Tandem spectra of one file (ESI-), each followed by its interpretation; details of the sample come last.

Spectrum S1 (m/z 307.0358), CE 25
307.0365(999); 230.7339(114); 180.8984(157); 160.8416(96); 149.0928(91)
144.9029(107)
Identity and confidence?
Likely inorganic or metal-containing ion. Confidence 0.65. The spectrum may be mixed. Elutes at 0.1 min.

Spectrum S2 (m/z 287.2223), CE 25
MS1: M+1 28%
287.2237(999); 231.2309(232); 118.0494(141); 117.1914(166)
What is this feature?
Ion formula probably C16H31O4-. May be an in-source fragment. Elutes at 0.2 min.

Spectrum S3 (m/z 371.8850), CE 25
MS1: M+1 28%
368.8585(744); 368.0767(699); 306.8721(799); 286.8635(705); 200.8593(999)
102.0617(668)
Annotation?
Likely inorganic or metal-containing ion. Confidence 0.65. Elutes at 0.8 min.

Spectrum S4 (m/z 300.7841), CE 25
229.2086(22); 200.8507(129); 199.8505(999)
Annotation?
Likely inorganic or metal-containing ion. Confidence 0.65. Elutes at 0.8 min.

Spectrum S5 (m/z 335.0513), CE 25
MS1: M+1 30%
335.0519(847) C15H9F6O2- precursor; 265.0478(999) C14H8F3O2- (*C(c1ccc(O)cc1)(c1ccc(O)cc1)C(F)(F)F); 150.1699(211); 143.8195(247); 123.9945(233)
80.0740(291)
Annotation?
Likely Bisphenol AF, Oc1ccc(C(c2ccc(O)cc2)(C(F)(F)F)C(F)(F)F)cc1 (C15H10F6O2, [M-H]-). Likely class: Benzene and substituted derivatives. Confidence 0.71. Elutes at 0.8 min.
Chance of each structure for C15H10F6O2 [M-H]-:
- Bisphenol AF, Oc1ccc(C(c2ccc(O)cc2)(C(F)(F)F)C(F)(F)F)cc1: 71%
- Oc1ccccc1C(c1ccccc1O)(C(F)(F)F)C(F)(F)F: 5%
- not listed: 24%

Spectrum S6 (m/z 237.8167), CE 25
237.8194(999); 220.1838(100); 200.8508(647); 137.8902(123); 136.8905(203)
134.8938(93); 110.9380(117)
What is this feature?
Likely inorganic or metal-containing ion. Confidence 0.80. Elutes at 0.9 min.

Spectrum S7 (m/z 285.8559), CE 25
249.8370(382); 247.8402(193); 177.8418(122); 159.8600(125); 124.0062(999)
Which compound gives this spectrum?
Likely inorganic or metal-containing ion. Confidence 0.65. Elutes at 0.9 min.

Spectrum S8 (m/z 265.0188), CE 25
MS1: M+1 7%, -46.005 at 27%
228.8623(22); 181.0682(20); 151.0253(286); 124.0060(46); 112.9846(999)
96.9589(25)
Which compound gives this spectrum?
Likely inorganic or metal-containing ion. Confidence 0.65. Elutes at 1.0 min.

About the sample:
Source: Mus musculus
MS platform: Thermo Q Exactive Plus Orbitrap
Preparation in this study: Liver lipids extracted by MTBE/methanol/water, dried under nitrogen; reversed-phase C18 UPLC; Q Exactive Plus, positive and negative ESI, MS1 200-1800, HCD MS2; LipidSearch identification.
Genotype: wild type
Treatment: 24 h fasting, no NAC
Material: liver
Method: negative mode, reversed phase C18
Sample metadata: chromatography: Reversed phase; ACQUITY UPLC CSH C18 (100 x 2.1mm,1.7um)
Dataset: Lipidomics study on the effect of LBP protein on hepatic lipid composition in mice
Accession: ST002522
